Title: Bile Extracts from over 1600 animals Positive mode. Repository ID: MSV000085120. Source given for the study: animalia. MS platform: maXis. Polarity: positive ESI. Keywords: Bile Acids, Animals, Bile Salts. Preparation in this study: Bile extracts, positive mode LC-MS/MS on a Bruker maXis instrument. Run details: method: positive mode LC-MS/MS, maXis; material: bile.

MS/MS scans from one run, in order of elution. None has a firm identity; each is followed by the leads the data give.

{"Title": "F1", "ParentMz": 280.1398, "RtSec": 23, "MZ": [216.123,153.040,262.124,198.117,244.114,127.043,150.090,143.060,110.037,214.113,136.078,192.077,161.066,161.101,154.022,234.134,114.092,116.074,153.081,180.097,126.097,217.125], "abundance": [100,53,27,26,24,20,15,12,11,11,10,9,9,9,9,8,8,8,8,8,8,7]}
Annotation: C11H22NO7+; most likely C11H21NO7 as [M+H]+. No structure assigned. This scan alone may not settle the call. Estimated probability 0.74.
Possible structures for C11H21NO7 [M+H]+ (probability): CC(C)C(NCC(=O)C(O)C(O)C(O)CO)C(=O)O 0.29; N-(1-Deoxy-1-fructosyl)valine, CC(C)C(NCC1(O)OC(CO)C(O)C1O)C(=O)O 0.07; N-(1-deoxy-fructopyranos-1-yl)-valine betaine, CC(C)C(NCC1(O)OCC(O)C(O)C1O)C(=O)O 0.05; something else 0.59
Peaks: 234.134 = C10H20NO5+ (CH2O2 lost); 216.123 = C10H18NO4+ (CH2O2 + H2O lost); 153.040 = C4H9O6+; 114.092 = C6H12NO+

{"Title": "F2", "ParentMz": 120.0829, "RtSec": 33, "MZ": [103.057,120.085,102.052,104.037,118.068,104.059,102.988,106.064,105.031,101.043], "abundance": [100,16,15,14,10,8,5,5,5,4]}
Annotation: Mass differences fit NH3 to 103.057. Candidate ion formulas, none certain: C5H14NS+ (score 0.49, explains 41%). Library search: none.

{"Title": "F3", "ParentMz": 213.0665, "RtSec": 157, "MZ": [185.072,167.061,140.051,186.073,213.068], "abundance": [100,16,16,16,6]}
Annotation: C12H9N2O2+; most likely C12H8N2O2 as [M+H]+. No structure assigned. This scan alone may not settle the call. Estimated probability 0.78.
Possible structures for C12H8N2O2 [M+H]+ (probability): 9H-pyrido[3,4-b]indole-3-carboxylic acid, O=C(O)c1cc2c(cn1)[nH]c1ccccc12 0.17; 1,6-Phenazinediol, O=c1cccc2[nH]c3c(O)cccc3nc1-2 0.03; something else 0.80
Peaks: 213.068 = C12H9N2O2+ (precursor); 185.072 = C11H9N2O+ (CO lost); 167.061 = C11H7N2+ (CH2O2 lost); 140.051 = C10H6N+ (C2H3NO2 lost)

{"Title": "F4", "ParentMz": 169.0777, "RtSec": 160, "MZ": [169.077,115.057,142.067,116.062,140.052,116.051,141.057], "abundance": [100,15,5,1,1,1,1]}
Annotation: C11H9N2+; most likely C11H8N2 as [M+H]+. No structure assigned.

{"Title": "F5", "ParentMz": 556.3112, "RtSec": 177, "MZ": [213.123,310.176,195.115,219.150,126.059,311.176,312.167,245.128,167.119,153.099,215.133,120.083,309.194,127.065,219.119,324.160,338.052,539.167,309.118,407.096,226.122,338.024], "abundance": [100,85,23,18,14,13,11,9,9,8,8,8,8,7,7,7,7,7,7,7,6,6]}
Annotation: C29H42N5O6+; most likely C29H41N5O6 as [M+H]+. No structure assigned. Likely class: Polypeptides. This scan alone may not settle the call. Estimated probability 0.91.
Possible structures for C29H41N5O6 [M+H]+ (probability): CC(C)C(NC(=O)C(N)Cc1ccccc1)C(=O)N1CCCC1C(=O)N1CCCC1C(=O)N1CCCC1C(=O)O (in silico) 0.09; CC(C)C(N)C(=O)NC(Cc1ccccc1)C(=O)N1CCCC1C(=O)N1CCCC1C(=O)N1CCCC1C(=O)O (in silico) 0.04; something else 0.87
Peaks: 312.167 = C13H22N5O4+; 309.194 = C15H25N4O3+; 309.118 = C13H17N4O5+; 219.150 = C13H19N2O+; 219.119 = C17H15+; 195.115 = C10H15N2O2+; 167.119 = C9H15N2O+

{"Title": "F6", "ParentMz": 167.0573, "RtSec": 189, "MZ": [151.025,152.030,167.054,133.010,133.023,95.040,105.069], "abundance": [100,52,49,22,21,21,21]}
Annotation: Best ion formula, uncertain: C6H7N4O2+. This scan alone may not settle the call.

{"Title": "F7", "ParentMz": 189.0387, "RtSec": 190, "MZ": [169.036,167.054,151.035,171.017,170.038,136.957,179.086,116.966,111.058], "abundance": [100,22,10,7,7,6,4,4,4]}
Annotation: Best ion formula, uncertain: C6H6N4NaO2+. This ion alone may not settle the call. Much of the strong signal is not assigned to this ion.

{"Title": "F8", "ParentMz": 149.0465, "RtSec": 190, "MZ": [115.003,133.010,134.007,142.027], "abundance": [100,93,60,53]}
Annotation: Best ion formula, uncertain: C6H13S2+. This scan alone may not settle the call. Much of the strong signal is not assigned to this ion.

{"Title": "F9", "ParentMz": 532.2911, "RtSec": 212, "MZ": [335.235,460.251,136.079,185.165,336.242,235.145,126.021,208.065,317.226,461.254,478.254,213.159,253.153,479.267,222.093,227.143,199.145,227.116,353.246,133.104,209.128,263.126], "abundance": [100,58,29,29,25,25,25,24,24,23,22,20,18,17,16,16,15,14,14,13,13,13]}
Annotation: C26H46NO8S+; most likely C26H45NO8S as [M+H]+. No structure assigned. Likely class: Steroids and steroid derivatives. Estimated probability 0.91.
Possible structures for C26H45NO8S [M+H]+ (probability): CC(CCC(=O)NCCS(=O)(=O)O)C1CCC2C3C(O)CC4C(O)C(O)CCC4(C)C3CC(O)C12C 0.11; CC(CCC(=O)NCCS(=O)(=O)O)C1CCC2C3C(O)CC4CC(O)CCC4(CO)C3CC(O)C12C (in silico) 0.05; CC(CCC(=O)NCCS(=O)(=O)O)C1CCC2C3C(O)CC4CC(O)CCC4(C)C3CC(O)C12CO (in silico) 0.03; something else 0.81
Peaks: 479.267 = C23H43O8S+ (C3H3N lost); 353.246 = C24H33O2+; 317.226 = C24H29+; 227.143 = C16H19O+; 222.093 = C15H12NO+; 208.065 = C7H14NO4S+; 136.079 = C5H14NOS+; 133.104 = C7H17S+; 126.021 = C2H8NO3S+

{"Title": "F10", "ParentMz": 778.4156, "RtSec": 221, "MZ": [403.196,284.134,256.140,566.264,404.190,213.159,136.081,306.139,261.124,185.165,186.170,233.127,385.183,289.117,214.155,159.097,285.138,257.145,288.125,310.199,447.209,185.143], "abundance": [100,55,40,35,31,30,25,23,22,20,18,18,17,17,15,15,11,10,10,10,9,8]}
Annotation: Tentatively CCC(C)C(N)C(=O)NC(C(=O)NC(Cc1ccc(O)cc1)C(=O)N1CCCC1C(=O)NC(Cc1c[nH]c2ccccc12)C(=O)NC(C(=O)O)C(C)O)C(C)C or a related isomer (C40H55N7O9, [M+H]+). Likely class: Polypeptides. Estimated probability 0.52.
Possible structures for C40H55N7O9 [M+H]+ (probability): CCC(C)C(N)C(=O)NC(C(=O)NC(Cc1ccc(O)cc1)C(=O)N1CCCC1C(=O)NC(Cc1c[nH]c2ccccc12)C(=O)NC(C(=O)O)C(C)O)C(C)C 0.23; something else 0.77
Peaks: 289.117 = C10H17N4O6+; 261.124 = C14H17N2O3+; 214.155 = C10H20N3O2+; 185.165 = C10H21N2O+

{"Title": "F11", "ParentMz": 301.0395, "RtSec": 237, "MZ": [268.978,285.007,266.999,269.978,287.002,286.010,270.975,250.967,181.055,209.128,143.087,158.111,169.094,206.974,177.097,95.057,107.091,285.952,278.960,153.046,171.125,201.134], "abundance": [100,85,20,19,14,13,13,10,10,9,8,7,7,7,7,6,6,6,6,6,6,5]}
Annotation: Reads as siloxane background ion. Estimated probability 0.95.

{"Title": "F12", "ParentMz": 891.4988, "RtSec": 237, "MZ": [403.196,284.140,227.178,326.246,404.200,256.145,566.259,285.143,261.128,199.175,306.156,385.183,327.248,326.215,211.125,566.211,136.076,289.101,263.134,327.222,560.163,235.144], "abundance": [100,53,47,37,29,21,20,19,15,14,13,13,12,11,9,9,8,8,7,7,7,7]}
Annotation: Best ion formula, uncertain: C46H67N8O10+. Estimated probability 0.61.
Possible structures for C46H66N8O10 [M+H]+ (probability): CCC(C)C(NC(=O)C(N)CC(C)C)C(=O)NC(C(=O)NC(Cc1ccc(O)cc1)C(=O)N1CCCC1C(=O)NC(Cc1c[nH]c2ccccc12)C(=O)NC(C(=O)O)C(C)O)C(C)C 0.34; something else 0.66
Peaks: 327.222 = C19H27N4O+; 326.246 = C17H32N3O3+; 284.140 = C16H18N3O2+; 256.145 = C15H18N3O+; 227.178 = C12H23N2O2+; 211.125 = C14H15N2+; 136.076 = C8H10NO+

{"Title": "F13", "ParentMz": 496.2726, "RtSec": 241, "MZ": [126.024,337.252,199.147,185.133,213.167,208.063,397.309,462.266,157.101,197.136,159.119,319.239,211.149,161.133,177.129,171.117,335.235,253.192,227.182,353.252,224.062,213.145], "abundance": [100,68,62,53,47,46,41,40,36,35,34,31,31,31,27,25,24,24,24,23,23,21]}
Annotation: C26H42NO6S+; most likely C26H45NO8S as [M+H-2H2O]+. No structure assigned. Likely class: Steroids and steroid derivatives. Estimated probability 0.74.
Peaks: 337.252 = C24H33O+; 213.167 = C13H25S+; 211.149 = C16H19+; 197.136 = C12H21S+; 185.133 = C14H17+; 177.129 = C12H17O+; 171.117 = C13H15+; 161.133 = C12H17+; 159.119 = C12H15+; 157.101 = C12H13+

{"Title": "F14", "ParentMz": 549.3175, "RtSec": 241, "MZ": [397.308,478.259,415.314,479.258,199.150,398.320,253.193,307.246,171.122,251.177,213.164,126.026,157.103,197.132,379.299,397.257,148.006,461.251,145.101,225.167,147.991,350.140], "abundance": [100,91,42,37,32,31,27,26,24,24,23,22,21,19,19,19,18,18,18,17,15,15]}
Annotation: C26H49N2O8S+; most likely C26H45NO8S as [M+NH4]+. No structure assigned. Likely class: Steroids and steroid derivatives. This scan alone may not settle the call. Estimated probability 0.84.
Possible structures for C26H45NO8S [M+NH4]+ (probability): CC(CCC(=O)NCCS(=O)(=O)O)C1CCC2C3C(O)CC4C(O)C(O)CCC4(C)C3CC(O)C12C 0.07; CC(CCC(=O)NCCS(=O)(=O)O)C1CCC2(O)C3C(O)CC4CC(O)CC(O)C4(C)C3CCC12C 0.05; CC(CCC(=O)NCCS(=O)(=O)O)C1CCC2C3C(O)CC4CC(O)CC(O)C4(C)C3CC(O)C12C (in silico) 0.03; something else 0.85
Peaks: 479.258 = C25H39N2O5S+ (CH10O3 lost); 461.251 = C25H37N2O4S+ (CH12O4 lost); 397.308 = C22H41N2O4+; 253.193 = C14H25N2O2+; 251.177 = C14H23N2O2+; 213.164 = C16H21+; 199.150 = C15H19+; 197.132 = C15H17+; 171.122 = C10H19S+; 157.103 = C12H13+; 148.006 = C4H6NO3S+; 145.101 = C11H13+

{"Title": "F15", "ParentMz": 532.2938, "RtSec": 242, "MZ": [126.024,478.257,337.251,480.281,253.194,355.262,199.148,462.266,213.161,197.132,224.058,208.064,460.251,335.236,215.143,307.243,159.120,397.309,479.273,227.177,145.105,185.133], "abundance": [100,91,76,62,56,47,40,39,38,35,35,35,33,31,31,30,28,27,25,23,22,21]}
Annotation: C26H46NO8S+; most likely C26H45NO8S as [M+H]+. No structure assigned. Likely class: Steroids and steroid derivatives. Estimated probability 0.91.
Possible structures for C26H45NO8S [M+H]+ (probability): CC(CC(O)C(=O)NCCS(=O)(=O)O)C1CC(O)C2C3C(O)CC4CC(O)CCC4(C)C3CCC12C 0.09; CC(CC(O)C(=O)NCCS(=O)(=O)O)C1CCC2C3C(O)C(O)C4CC(O)CCC4(C)C3CCC12C (in silico) 0.08; something else 0.83
Peaks: 307.243 = C23H31+; 253.194 = C19H25+; 215.143 = C15H19O+; 208.064 = C7H14NO4S+; 199.148 = C15H19+; 185.133 = C14H17+; 159.120 = C9H19S+; 145.105 = C8H17S+

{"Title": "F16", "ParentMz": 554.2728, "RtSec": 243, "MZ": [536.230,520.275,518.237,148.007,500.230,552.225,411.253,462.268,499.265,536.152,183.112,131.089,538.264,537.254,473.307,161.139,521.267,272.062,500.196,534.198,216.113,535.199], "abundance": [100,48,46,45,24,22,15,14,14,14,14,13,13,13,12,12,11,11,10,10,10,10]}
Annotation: Best ion formula, uncertain: C26H45NNaO8S+. This scan alone may not settle the call.

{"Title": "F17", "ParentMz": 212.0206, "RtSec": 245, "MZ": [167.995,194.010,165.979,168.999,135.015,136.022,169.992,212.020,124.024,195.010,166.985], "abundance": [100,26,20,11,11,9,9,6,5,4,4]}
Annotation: [M+H]+ of C9H9NOS2, probably 2-(1,3-benzothiazol-2-ylsulfanyl)ethanol, OCCSc1nc2ccccc2s1. Estimated probability 0.73.
Possible structures for C9H9NOS2 [M+H]+ (probability): 2-(1,3-benzothiazol-2-ylsulfanyl)ethanol, OCCSc1nc2ccccc2s1 0.73; 1-(1,3-benzothiazol-2-ylsulfanyl)ethanol, CC(O)Sc1nc2ccccc2s1 0.03; 2-(2,1-benzothiazol-3-ylsulfanyl)ethanol, OCCSc1snc2ccccc12 0.03; something else 0.21
Peaks: 212.020 = C9H10NOS2+ (precursor); 194.010 = C9H8NS2+ (H2O lost); 167.995 = C7H6NS2+ (C2H4O lost); 165.979 = C7H4NS2+ (C2H6O lost); 136.022 = C7H6NS+ (piece *c1nc2ccccc2s1)

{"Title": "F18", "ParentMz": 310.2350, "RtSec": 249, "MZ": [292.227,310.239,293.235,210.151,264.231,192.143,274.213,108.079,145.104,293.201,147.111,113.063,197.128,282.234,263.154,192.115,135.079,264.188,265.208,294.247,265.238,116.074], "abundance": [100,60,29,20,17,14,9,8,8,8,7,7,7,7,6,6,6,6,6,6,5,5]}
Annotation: Mass differences fit H2O to 292.227, CH2O2 to 264.231. Candidate ion formulas, none certain: C18H32NO3+ (score 0.87, explains 47%). The first would be C18H31NO3 as [M+H]+. Under C18H32NO3+: assigned ions: 292.227 C18H30NO2+, 264.231 C17H30NO+, 210.151 C12H20NO2+. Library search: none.

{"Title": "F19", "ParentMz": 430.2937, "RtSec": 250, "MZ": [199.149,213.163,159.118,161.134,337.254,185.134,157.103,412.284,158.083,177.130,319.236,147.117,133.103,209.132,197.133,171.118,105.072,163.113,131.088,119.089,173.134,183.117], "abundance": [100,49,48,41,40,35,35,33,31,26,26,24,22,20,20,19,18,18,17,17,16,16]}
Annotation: [M+H-2H2O]+ of C26H43NO6; best candidate, uncertain: glycohyocholic acid, CC(CCC(=O)NCC(=O)O)C1CCC2C3C(O)C(O)C4CC(O)CCC4(C)C3CCC12C. Likely class: Steroids and steroid derivatives. Estimated probability 0.56.
Possible structures for C26H43NO6 [M+H-2H2O]+ (probability): glycohyocholic acid, CC(CCC(=O)NCC(=O)O)C1CCC2C3C(O)C(O)C4CC(O)CCC4(C)C3CCC12C 0.56; something else 0.44
Peaks: 412.284 = C26H38NO3+ (H2O lost); 337.254 = C24H33O+ (C2H7NO3 lost); 209.132 = C16H17+; 199.149 = C15H19+; 197.133 = C15H17+; 185.134 = C14H17+; 183.117 = C14H15+; 177.130 = C12H17O+; 173.134 = C13H17+; 171.118 = C13H15+; 163.113 = C11H15O+; 161.134 = C12H17+; 159.118 = C12H15+; 157.103 = C12H13+; 147.117 = C11H15+; 133.103 = C10H13+; 131.088 = C10H11+

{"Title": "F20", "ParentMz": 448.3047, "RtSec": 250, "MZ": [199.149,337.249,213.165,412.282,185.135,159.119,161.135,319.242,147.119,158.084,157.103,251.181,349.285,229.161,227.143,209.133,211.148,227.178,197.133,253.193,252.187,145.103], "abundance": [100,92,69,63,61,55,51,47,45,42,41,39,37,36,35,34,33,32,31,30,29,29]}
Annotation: [M+H-H2O]+ of C26H43NO6; probably glycohyocholic acid, CC(CCC(=O)NCC(=O)O)C1CCC2C3C(O)C(O)C4CC(O)CCC4(C)C3CCC12C or a near isomer. Likely class: Steroids and steroid derivatives. Estimated probability 0.72.
Possible structures (probability): glycohyocholic acid, CC(CCC(=O)NCC(=O)O)C1CCC2C3C(O)C(O)C4CC(O)CCC4(C)C3CCC12C as [M+H-H2O]+ 0.09; CC(CCC(=O)NCC(=O)O)C1CCC2C3C(O)C=C4CC(O)CCC4(C)C3CCC12C as [M+H]+ 0.05; something else 0.86
Peaks: 319.242 = C24H31+; 229.161 = C16H21O+; 227.143 = C16H19O+; 213.165 = C16H21+; 211.148 = C16H19+; 209.133 = C16H17+; 199.149 = C15H19+; 197.133 = C15H17+; 185.135 = C14H17+; 157.103 = C12H13+; 147.119 = C11H15+; 145.103 = C11H13+

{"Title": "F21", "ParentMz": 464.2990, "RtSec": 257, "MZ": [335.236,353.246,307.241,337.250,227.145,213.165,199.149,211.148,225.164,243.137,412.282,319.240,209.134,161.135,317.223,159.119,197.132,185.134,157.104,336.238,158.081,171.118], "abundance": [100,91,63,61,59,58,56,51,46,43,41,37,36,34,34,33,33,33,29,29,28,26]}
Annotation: The ion is C26H42NO6+. Likely class: Steroids and steroid derivatives. This scan alone may not settle the call. Estimated probability 0.98.
Peaks: 335.236 = C24H31O+; 307.241 = C23H31+; 243.137 = C16H19O2+; 227.145 = C16H19O+; 225.164 = C17H21+; 213.165 = C16H21+; 211.148 = C16H19+; 209.134 = C16H17+; 199.149 = C15H19+; 197.132 = C15H17+; 185.134 = C14H17+; 171.118 = C13H15+; 161.135 = C12H17+; 159.119 = C12H15+; 158.081 = C7H12NO3+

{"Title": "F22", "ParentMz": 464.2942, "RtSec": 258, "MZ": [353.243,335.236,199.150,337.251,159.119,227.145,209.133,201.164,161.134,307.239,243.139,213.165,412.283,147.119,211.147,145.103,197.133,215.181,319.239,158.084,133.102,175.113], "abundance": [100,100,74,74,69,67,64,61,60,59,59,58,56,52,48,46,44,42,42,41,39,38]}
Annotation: Fragments with one fitting formula: 161.134 C12H17+, 145.103 C11H13+. No formula scored well. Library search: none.
